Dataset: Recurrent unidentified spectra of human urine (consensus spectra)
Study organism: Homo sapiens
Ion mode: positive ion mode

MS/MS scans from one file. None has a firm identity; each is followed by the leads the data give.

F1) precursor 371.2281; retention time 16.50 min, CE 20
84.9598/4  85.0650/4[C5H9O+]  89.0599/100[C4H9O2+]  98.9754/13  116.9859/9
117.1030/4  129.0544/5[C6H9O3+]  133.0861/86[C6H13O3+]  135.1167/7[C10H15+]  147.0654/4[C6H11O4+]
177.1124/21[C8H17O4+]  177.1636/8[C13H21+]  195.1002/5  195.1358/46  199.0212/10
269.0486/7  281.0917/13  287.0590/10  291.0542/13  297.0436/30
299.1047/5  309.0647/10  311.1277/6  315.0540/61  329.9596/4
333.0647/6  348.0764/5  371.2272/12[precursor]
Annotation?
Tentative composition C16H35O9+. Estimated probability 0.82.

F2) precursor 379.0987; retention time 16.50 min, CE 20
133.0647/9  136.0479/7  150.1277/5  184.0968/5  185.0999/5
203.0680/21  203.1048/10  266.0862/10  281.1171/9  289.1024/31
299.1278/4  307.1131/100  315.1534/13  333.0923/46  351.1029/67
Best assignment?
Neutral losses: CO to 351.1029, CH2O2 to 333.0923. By mass alone: 150.1277 C10H16N+, 133.0647 C9H9O+. No confident formula. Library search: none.

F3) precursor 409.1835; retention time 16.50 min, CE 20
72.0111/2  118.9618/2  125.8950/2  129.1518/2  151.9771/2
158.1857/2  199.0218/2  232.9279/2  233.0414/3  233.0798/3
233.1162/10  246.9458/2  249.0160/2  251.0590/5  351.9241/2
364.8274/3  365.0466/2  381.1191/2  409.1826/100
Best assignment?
Tentative composition C16H34KO9+. This ion alone may not settle the call.

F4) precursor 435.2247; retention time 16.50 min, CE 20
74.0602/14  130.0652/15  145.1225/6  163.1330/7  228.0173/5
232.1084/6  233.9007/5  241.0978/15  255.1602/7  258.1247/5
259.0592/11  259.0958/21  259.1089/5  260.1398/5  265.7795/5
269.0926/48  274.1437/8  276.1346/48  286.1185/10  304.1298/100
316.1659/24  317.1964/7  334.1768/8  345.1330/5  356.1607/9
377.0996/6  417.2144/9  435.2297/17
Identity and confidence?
By mass alone: 163.1330 C8H19O3+, 145.1225 C8H17O2+, 130.0652 C9H8N+, 74.0602 C3H8NO+. Ranked ion formulas (unconfirmed): C21H31N4O6+ 0.46. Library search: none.

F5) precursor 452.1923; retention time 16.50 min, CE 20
276.1600/100[C16H22NO3+]  452.1907/9[precursor]
Which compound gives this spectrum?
Tentative composition C22H30NO9+. Estimated probability 0.66.

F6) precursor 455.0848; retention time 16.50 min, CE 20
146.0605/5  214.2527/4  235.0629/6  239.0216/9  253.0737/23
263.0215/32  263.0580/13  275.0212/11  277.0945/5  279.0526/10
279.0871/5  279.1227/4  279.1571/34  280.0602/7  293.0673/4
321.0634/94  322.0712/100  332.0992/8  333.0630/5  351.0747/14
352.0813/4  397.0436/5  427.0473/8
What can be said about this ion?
Neutral losses: C6H8O6 to 279.0526, C6H12O6 to 275.0212. No confident formula. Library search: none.

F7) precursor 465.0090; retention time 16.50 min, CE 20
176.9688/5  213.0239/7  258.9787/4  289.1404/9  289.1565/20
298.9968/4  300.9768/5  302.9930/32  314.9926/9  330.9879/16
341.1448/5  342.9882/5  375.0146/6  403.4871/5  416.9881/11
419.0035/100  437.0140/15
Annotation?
Neutral losses: CO to 437.0140, CH2O2 to 419.0035. Ranked ion formulas (unconfirmed): C14H13N2O14S+ 0.42. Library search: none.

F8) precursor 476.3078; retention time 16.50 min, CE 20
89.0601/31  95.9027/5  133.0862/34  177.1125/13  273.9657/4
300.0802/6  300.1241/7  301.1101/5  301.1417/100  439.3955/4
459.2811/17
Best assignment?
Neutral losses: NH3 to 459.2811. By mass alone: 133.0862 C6H13O3+, 89.0601 C4H9O2+. No confident formula. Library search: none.

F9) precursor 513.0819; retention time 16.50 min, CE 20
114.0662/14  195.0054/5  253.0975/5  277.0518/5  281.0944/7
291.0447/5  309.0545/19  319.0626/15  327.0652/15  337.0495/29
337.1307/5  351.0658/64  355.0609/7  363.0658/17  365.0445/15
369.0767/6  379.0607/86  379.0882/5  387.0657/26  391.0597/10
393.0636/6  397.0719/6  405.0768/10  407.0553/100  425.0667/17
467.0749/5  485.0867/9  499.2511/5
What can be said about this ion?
Neutral losses: C6H8O6 to 337.0495. By mass alone: 114.0662 C4H8N3O+. No confident formula. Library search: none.

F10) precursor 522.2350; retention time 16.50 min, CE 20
95.8731/4  102.0914/7[C5H12NO+]  346.1323/5  346.2017/100[C20H28NO4+]
Identity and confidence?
Tentative composition C26H36NO10+. A better scan would help confirm this. Estimated probability 0.80.

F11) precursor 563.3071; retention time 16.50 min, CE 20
293.1477/100[C13H22N2NaO4+]
Annotation?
The ion is C26H44N4NaO8+. A better scan would help confirm this. Estimated probability 0.97.

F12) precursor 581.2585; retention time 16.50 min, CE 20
178.2252/6  243.0587/4  405.2256/100[C21H34NaO6+]  416.2679/4  581.2573/39[precursor]
Best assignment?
Tentative composition C27H42NaO12+. A better scan would help confirm this. Estimated probability 0.89.

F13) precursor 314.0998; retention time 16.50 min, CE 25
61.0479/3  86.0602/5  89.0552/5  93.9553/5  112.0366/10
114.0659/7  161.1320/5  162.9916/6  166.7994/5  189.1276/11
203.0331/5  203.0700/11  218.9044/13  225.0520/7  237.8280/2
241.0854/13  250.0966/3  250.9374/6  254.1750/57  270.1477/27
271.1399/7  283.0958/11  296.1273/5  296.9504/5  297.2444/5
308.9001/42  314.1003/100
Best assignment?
By mass alone: 114.0659 C4H8N3O+, 86.0602 C4H8NO+. No confident formula. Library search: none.

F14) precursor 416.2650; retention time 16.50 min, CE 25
60.0807/2[C3H10N+]  64.0559/1  70.0652/1[C4H8N+]  71.0127/1[C3H3O2+]  71.0856/2[C5H11+]
81.0700/1[C6H9+]  85.0286/7[C4H5O2+]  86.0963/1[C5H12N+]  99.0802/3[C6H11O+]  113.1487/1
115.0035/1[C4H3O4+]  135.1171/1[C10H15+]  144.1016/1[C7H14NO2+]  171.0806/9[C12H11O+]  177.1270/2[C12H17O+]
191.1435/1[C13H19O+]  214.1428/1  215.0551/1[C9H11O6+]  241.0523/3  283.0629/8
318.8111/1  321.1693/7[C18H25O5+ loss of C3H13NO2]  361.9706/1  365.0452/1  376.9550/1
405.3819/1  414.4413/1  416.2641/100[precursor]
Identity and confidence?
Tentatively the lipid CAR 14:2;O3 (C21H37NO7, [M+H]+). A better scan would help confirm this. Estimated probability 0.55.

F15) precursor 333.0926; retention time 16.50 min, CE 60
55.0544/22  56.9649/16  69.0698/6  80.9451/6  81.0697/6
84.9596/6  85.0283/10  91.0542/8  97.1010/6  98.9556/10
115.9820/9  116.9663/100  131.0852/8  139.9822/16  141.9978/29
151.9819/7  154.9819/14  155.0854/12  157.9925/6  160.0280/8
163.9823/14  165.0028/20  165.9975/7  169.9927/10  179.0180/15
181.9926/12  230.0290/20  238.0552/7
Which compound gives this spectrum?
By mass alone: 155.0854 C12H11+, 97.1010 C7H13+, 91.0542 C7H7+, 85.0283 C4H5O2+, 81.0697 C6H9+, 69.0698 C5H9+, 55.0544 C4H7+. No confident formula. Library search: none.

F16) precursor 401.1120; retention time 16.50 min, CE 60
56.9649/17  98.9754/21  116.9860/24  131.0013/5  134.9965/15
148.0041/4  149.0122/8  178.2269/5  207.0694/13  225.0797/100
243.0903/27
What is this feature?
Reads as calcium adduct ion (CaC16H25O9+). Estimated probability 0.74.

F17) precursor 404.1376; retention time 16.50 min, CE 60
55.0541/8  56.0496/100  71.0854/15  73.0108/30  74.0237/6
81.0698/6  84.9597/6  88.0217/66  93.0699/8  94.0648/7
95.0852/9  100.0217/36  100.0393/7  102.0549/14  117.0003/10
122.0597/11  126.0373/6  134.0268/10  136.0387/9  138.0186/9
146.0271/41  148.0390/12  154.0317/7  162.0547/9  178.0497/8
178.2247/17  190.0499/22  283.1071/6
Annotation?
By mass alone: 102.0549 C4H8NO2+, 100.0393 C4H6NO2+, 95.0852 C7H11+, 94.0648 C6H8N+, 93.0699 C7H9+, 81.0698 C6H9+, 74.0237 C2H4NO2+, 71.0854 C5H11+, 56.0496 C3H6N+, 55.0541 C4H7+. Ranked ion formulas (unconfirmed): C17H26NO8S+ 0.39. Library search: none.

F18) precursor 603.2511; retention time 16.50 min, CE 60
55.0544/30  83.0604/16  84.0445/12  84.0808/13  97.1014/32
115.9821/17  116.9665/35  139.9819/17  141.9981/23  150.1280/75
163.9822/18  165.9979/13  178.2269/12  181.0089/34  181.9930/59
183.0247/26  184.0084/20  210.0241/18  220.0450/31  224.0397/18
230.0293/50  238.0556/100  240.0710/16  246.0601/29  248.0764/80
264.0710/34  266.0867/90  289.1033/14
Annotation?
By mass alone: 150.1280 C10H16N+, 97.1014 C7H13+, 84.0808 C5H10N+, 84.0445 C4H6NO+, 83.0604 C4H7N2+, 55.0544 C4H7+. No confident formula. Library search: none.

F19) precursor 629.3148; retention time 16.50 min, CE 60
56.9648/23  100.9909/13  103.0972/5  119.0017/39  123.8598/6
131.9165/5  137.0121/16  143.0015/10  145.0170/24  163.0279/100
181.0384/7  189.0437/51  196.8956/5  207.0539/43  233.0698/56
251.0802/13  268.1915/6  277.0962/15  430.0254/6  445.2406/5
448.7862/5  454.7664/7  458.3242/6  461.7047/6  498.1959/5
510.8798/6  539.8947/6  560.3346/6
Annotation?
Tentative composition C26H54KO14+. This ion alone may not settle the call. Much of the strong signal is not assigned to this ion.
